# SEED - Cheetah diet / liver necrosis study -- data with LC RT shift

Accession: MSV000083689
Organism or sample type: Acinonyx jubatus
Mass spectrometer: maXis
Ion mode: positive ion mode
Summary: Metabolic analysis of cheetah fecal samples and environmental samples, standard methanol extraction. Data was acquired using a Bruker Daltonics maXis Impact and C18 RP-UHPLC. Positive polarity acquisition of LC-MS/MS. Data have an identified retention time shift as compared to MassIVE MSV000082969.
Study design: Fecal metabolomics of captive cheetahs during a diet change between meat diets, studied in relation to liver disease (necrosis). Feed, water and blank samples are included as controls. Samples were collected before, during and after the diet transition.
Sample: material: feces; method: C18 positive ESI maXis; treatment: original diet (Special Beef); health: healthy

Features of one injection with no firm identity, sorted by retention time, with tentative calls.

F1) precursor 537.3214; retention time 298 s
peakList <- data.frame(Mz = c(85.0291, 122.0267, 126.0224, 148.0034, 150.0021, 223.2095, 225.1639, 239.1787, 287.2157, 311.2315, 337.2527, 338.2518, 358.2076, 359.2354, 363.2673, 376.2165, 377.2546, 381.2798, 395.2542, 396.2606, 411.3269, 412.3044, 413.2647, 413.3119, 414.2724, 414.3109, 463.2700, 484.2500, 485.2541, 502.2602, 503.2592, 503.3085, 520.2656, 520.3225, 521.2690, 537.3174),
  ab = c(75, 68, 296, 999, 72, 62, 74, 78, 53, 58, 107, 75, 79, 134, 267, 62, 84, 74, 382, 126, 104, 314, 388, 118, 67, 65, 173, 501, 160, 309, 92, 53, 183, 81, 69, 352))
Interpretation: Likely formula C25H48N2O8S ([M+H]+, ion C25H49N2O8S+). Class: Fatty Acyls. This scan alone may not settle the call.
Ranked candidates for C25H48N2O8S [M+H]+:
  C[N+](C)(C)CC(CC(=O)[O-])OC(=O)CCCCCCCCCCCCCCC(=O)NCCS(=O)(=O)O (in silico) (0.18)
  not listed (0.82)
Fragment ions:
  85.0291 C4H5O2+
  122.0267 C3H8NO2S+
  126.0224 C2H8NO3S+
  150.0021 C7H4NOS+
  225.1639 C17H21+
  287.2157 C15H31N2OS+
  338.2518 C20H36NOS+ (loss of C5H13NO7)
  363.2673 C18H39N2O3S+ (loss of C7H10O5)
  376.2165 C18H34NO5S+ (loss of C7H15NO3)
  377.2546 C19H37O7+ (loss of C6H12N2OS)
  381.2798 C18H41N2O4S+ (loss of C7H8O4)
  396.2606 C18H38NO8+ (loss of C7H11NS)
  413.2647 C21H37N2O6+ (loss of C4H12O2S)
  537.3174 C25H49N2O8S+ (precursor)

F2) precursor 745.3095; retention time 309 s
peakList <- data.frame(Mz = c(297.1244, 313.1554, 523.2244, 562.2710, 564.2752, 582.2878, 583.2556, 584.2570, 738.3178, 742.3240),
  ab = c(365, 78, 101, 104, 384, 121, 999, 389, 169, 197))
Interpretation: Likely formula C39H44N4O11 ([M+H]+, ion C39H45N4O11+). This scan alone may not settle the call.
Fragment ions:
  297.1244 C17H17N2O3+
  313.1554 C18H21N2O3+
  523.2244 C32H31N2O5+
  562.2710 C35H36N3O4+ (loss of C4H9NO7)
  564.2752 C36H38NO5+ (loss of C3H7N3O6)
  582.2878 C36H40NO6+ (loss of C3H5N3O5)

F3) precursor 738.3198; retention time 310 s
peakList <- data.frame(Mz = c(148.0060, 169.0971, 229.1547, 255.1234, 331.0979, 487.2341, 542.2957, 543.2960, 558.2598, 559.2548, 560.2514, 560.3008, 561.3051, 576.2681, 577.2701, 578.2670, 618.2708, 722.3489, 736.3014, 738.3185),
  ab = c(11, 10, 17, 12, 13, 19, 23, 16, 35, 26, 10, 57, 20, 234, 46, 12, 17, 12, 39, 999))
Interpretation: Precursor loses C6H10O5 to 576.2681, C6H12O6 to 558.2598. No confident formula. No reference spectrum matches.
